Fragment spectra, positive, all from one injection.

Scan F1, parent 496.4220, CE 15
89.0598/0.07
133.0863/0.10
177.1122/0.05
283.1754/0.15 [C12H27O7+]
285.2791/0.06
329.3057/0.06
472.7978/0.06
479.3952/1.00 [C26H55O7+ loss of NH3]
496.4221/0.30 [C26H58NO7+ (precursor)]
Tentative composition C26H58NO7+. A better scan would help confirm this.
Chance of each structure for C26H54O7 [M+NH4]+: 3,6,9,12,15,18-Hexaoxadotriacontan-1-ol, CCCCCCCCCCCCCCOCCOCCOCCOCCOCCOCCO (0.29); none of these (0.71)

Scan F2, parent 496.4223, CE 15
89.0598/0.06
133.0859/0.07
177.1122/0.06
283.1753/0.16 [C12H27O7+]
285.2795/0.09
288.9221/0.06
479.3950/1.00 [C26H55O7+ loss of NH3]
496.4216/0.30 [C26H58NO7+ (precursor)]
Tentative composition C26H58NO7+. A better scan would help confirm this.
Chance of each structure for C26H54O7 [M+NH4]+: 3,6,9,12,15,18-Hexaoxadotriacontan-1-ol, CCCCCCCCCCCCCCOCCOCCOCCOCCOCCOCCO (0.29); none of these (0.71)

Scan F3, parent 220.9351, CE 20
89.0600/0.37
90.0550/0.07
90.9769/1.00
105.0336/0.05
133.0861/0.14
Reads as inorganic or metal-containing ion. A better scan would help confirm this.

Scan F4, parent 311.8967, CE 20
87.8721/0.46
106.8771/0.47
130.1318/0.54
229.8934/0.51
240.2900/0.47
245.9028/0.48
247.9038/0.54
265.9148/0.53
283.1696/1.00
Reads as inorganic or metal-containing ion.

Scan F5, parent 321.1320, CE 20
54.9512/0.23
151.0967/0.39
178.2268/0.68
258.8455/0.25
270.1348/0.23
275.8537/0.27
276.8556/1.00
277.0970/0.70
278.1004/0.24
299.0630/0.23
By mass alone: 151.0967 C6H15O4+.

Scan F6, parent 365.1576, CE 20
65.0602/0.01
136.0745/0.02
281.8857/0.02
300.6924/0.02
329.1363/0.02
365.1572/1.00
Composition C14H30KO8+; not identified further. Another ion of the same compound would help confirm this.

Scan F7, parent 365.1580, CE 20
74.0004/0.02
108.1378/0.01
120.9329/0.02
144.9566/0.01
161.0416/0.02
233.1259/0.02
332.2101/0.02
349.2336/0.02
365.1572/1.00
Tentative composition C14H30KO8+. Another ion of the same compound would help confirm this.

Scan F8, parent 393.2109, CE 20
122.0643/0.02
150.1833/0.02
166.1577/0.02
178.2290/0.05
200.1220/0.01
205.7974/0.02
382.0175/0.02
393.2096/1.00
Composition C16H34NaO9+; not identified further. A better scan would help confirm this.

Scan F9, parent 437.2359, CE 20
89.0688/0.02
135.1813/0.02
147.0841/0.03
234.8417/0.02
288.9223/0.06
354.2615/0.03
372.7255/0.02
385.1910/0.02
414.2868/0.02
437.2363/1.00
Composition C18H38NaO10+; not identified further. Another ion of the same compound would help confirm this.

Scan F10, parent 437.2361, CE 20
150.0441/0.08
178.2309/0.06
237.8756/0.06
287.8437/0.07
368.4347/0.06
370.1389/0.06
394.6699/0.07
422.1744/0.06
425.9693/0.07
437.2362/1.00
Tentative composition C18H38NaO10+. Another ion of the same compound would help confirm this.

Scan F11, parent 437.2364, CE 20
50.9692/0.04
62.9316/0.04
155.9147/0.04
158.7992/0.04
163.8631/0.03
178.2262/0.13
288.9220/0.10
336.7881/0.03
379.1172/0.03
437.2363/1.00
Composition C18H38NaO10+; not identified further. Another ion of the same compound would help confirm this.

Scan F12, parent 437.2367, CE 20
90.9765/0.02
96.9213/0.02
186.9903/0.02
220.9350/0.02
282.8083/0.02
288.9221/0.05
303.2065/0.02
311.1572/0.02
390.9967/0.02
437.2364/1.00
Composition C18H38NaO10+; not identified further. Another ion of the same compound would help confirm this.

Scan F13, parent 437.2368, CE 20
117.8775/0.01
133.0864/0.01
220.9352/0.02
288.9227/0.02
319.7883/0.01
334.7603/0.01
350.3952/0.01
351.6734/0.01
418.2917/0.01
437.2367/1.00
Tentative composition C18H38NaO10+. Another ion of the same compound would help confirm this.

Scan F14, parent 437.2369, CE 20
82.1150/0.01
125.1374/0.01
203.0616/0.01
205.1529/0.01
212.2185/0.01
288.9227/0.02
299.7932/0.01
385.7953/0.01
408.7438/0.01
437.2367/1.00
Composition C18H38NaO10+; not identified further. Another ion of the same compound would help confirm this.

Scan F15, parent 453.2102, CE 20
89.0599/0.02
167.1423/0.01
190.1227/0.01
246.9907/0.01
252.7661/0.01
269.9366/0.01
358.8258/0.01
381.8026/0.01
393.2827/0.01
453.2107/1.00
Composition C18H38KO10+; not identified further. Another ion of the same compound would help confirm this.

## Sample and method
Species named by the depositors: Homo sapiens
Title: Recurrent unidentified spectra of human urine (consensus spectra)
